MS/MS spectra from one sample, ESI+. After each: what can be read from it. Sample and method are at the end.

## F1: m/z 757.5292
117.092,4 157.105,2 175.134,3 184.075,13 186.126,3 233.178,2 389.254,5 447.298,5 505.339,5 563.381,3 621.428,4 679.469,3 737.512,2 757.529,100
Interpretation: Best ion formula, uncertain: C42H75N2NaO6P+. Another ion of the same compound would help confirm this. Retention time: 9.4 min.
Fragment ions: m/z 117.092 C6H13O2+ | m/z 175.134 C9H19O3+ | m/z 186.126 C11H17NNa+ | m/z 757.529 C42H75N2NaO6P+ (precursor)

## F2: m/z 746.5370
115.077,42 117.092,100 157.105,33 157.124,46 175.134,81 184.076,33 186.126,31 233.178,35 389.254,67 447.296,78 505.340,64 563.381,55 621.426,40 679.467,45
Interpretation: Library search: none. Formula: undetermined. Retention time: 9.4 min.

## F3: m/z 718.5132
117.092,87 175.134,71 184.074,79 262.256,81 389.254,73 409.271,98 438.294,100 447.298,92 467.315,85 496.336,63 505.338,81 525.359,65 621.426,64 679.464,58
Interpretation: Best ion formula, uncertain: C42H73NO6P+. Another ion of the same compound would help confirm this. Retention time: 9.5 min.
Fragment ions: m/z 117.092 C6H13O2+ | m/z 175.134 C9H19O3+ | m/z 262.256 C18H32N+ | m/z 438.294 C21H45NO6P+ | m/z 621.426 C36H62O6P+ (loss of C6H11N)

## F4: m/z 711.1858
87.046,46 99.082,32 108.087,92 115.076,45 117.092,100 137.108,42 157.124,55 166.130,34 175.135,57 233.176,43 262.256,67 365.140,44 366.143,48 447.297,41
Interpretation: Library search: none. Formula: undetermined. Fragments with one fitting formula: 157.124 C9H17O2+, 137.108 C8H13N2+, 87.046 C4H7O2+. Retention time: 9.5 min.

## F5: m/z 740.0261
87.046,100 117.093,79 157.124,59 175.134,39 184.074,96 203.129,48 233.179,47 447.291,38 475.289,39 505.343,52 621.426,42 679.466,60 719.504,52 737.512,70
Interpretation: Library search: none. Formula: undetermined. Fragments with one fitting formula: 117.093 C6H13O2+, 87.046 C4H7O2+. Retention time: 9.6 min.

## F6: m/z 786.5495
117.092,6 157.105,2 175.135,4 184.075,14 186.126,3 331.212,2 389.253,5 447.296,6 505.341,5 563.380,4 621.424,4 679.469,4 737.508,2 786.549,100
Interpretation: Best ion formula, uncertain: C44H78NNaO7P+. Another ion of the same compound would help confirm this. Retention time: 9.6 min.
Fragment ions: m/z 117.092 C6H13O2+ | m/z 786.549 C44H78NNaO7P+ (precursor)

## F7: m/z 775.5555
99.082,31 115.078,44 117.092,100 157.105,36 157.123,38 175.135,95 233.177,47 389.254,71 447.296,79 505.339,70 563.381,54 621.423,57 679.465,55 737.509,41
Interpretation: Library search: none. Formula: undetermined. Retention time: 9.6 min.

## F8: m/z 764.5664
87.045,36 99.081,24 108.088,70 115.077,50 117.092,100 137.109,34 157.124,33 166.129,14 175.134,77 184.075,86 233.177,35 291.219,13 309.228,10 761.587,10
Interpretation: Tentatively the lipid PC O-36:6 (C44H78NO7P, [M+H]+). This scan alone may not settle the call. Retention time: 9.6 min.
Fragment ions: m/z 87.045 C4H7O2+ | m/z 99.081 C6H11O+ | m/z 115.077 C6H11O2+ | m/z 117.092 C6H13O2+ | m/z 157.124 C9H17O2+ | m/z 175.134 C9H19O3+

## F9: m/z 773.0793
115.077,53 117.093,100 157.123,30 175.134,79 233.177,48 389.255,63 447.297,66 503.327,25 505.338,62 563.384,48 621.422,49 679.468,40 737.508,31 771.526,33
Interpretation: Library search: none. Formula: undetermined. Retention time: 9.7 min.

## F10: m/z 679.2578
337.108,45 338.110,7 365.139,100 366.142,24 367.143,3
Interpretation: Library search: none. Candidate ion formulas, none certain: C33H43O15+, score 0.33. Retention time: 9.7 min.

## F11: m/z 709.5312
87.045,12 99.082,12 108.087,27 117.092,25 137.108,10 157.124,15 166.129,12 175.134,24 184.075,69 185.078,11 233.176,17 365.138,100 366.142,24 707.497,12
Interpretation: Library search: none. Formula: undetermined. Fragments with one fitting formula: 137.108 C8H13N2+, 99.082 C6H11O+, 87.045 C4H7O2+. Retention time: 9.8 min.

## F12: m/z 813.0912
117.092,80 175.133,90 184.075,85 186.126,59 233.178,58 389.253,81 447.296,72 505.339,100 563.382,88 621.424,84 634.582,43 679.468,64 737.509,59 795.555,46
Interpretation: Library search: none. Formula: undetermined. Retention time: 9.8 min.

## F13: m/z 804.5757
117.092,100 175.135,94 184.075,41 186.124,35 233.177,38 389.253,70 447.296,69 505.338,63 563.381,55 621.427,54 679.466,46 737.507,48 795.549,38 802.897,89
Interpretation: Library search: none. Formula: undetermined. Retention time: 9.8 min.

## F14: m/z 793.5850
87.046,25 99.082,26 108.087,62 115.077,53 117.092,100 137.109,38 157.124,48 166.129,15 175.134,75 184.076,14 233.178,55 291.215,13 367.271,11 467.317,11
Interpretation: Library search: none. Formula: undetermined. Fragments with one fitting formula: 137.109 C8H13N2+, 115.077 C6H11O2+, 87.046 C4H7O2+. Retention time: 9.8 min.

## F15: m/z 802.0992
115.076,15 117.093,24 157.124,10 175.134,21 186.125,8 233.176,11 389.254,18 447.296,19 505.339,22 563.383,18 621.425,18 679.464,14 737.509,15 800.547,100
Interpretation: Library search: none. Formula: undetermined. Fragments with one fitting formula: 117.093 C6H13O2+. Retention time: 9.9 min.

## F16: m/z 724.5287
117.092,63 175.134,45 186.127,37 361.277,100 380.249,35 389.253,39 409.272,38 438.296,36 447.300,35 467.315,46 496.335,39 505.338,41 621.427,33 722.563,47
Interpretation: Best ion formula, uncertain: C41H75NO7P+. This scan alone may not settle the call. Retention time: 9.9 min.
Fragment ions: m/z 117.092 C6H13O2+ | m/z 175.134 C9H19O3+ | m/z 186.127 C13H16N+ | m/z 361.277 C23H37O3+ | m/z 409.272 C20H42O6P+ | m/z 438.296 C21H45NO6P+ | m/z 447.300 C27H44O3P+ | m/z 467.315 C23H48O7P+ | m/z 496.335 C24H51NO7P+ | m/z 621.427 C36H62O6P+ (loss of C5H13NO)

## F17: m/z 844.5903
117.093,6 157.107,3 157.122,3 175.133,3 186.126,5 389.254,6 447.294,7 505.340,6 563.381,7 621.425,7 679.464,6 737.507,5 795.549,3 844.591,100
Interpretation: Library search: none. Formula: undetermined. Fragments with one fitting formula: 117.093 C6H13O2+. Retention time: 10.0 min.

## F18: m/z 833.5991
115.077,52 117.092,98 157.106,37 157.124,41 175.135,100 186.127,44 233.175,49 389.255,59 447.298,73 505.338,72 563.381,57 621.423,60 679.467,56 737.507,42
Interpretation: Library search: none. Formula: undetermined. Fragments with one fitting formula: 115.077 C6H11O2+. Retention time: 10.0 min.

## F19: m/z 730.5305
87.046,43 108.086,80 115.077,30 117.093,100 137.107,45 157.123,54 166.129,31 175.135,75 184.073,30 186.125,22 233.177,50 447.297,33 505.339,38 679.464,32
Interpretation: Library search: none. Formula: undetermined. Fragments with one fitting formula: 117.093 C6H13O2+, 87.046 C4H7O2+. Retention time: 10.1 min.

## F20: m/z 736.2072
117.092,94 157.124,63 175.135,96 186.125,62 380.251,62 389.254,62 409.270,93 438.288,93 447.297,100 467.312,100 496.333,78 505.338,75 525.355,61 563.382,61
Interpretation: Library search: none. Formula: undetermined. Fragments with one fitting formula: 157.124 C9H17O2+. Retention time: 10.2 min.

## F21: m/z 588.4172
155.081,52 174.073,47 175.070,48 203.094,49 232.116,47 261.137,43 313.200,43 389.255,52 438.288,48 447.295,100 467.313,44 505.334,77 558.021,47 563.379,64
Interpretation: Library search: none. Formula: undetermined. Retention time: 10.3 min.

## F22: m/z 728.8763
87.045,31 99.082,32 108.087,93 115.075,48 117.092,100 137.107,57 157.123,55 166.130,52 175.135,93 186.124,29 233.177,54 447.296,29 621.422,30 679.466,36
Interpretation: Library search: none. Formula: undetermined. Fragments with one fitting formula: 99.082 C6H11O+, 87.045 C4H7O2+. Retention time: 10.3 min.

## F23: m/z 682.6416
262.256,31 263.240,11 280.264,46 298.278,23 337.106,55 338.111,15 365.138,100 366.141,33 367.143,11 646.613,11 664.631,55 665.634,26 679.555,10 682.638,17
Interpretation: Ion formula C42H84NO5+; adduct and structure open. Retention time: 10.4 min.

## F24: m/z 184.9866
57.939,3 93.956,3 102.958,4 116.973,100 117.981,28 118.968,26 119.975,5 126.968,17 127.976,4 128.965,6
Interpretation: Likely inorganic or metal-containing ion. Retention time: 10.5 min.

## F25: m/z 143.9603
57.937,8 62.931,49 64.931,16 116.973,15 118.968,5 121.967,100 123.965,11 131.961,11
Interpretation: Likely inorganic or metal-containing ion. Retention time: 10.6 min.

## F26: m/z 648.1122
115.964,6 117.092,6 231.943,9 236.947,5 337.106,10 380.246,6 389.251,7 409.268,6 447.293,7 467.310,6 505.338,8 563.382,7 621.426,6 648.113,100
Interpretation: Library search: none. Formula: undetermined. Retention time: 10.9 min.

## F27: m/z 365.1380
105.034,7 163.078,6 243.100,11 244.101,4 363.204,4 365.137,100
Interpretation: Ion formula C20H22NaO5+; adduct and structure open. This scan alone may not settle the call. Retention time: 10.9 min.
Fragment ions: m/z 105.034 C7H5O+ | m/z 365.137 C20H22NaO5+ (precursor)

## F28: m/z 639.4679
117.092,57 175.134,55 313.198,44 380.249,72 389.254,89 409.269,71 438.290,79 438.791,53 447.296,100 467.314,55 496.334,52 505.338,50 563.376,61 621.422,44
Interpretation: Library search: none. Formula: undetermined. Retention time: 11.1 min.

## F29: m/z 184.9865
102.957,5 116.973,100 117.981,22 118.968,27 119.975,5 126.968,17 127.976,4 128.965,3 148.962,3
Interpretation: Likely inorganic or metal-containing ion. Retention time: 11.1 min.

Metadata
Organism: Homo sapiens
Instrument: maXis
Study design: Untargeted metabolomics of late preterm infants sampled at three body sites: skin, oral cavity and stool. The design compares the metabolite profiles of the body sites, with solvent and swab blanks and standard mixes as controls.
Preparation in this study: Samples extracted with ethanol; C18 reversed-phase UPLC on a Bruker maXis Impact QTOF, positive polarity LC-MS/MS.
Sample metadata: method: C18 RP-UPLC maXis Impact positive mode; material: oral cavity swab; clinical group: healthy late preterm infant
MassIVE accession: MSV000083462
